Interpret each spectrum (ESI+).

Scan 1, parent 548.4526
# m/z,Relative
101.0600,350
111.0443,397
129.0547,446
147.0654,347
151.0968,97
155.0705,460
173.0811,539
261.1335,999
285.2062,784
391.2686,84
Low-mass fragments fit 111.0443 C6H7O2+, 101.0600 C5H9O2+. No formula scored well. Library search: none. RT 12.2 min.

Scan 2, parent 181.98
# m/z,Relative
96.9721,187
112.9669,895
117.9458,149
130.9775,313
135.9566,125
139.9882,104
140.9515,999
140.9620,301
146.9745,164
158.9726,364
Reads as inorganic or metal-containing ion. RT 13.2 min.

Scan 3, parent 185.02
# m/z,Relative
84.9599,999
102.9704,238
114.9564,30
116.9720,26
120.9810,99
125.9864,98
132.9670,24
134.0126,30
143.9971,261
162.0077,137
Reads as inorganic or metal-containing ion. RT 14.8 min.

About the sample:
Source given for the study: environmental samples
Mass spectrometer: Q Exactive
Preparation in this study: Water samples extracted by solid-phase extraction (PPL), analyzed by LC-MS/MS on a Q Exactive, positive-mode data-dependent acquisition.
Setting: coral reef, Moorea
Extract: solid-phase extraction (PPL)
Material: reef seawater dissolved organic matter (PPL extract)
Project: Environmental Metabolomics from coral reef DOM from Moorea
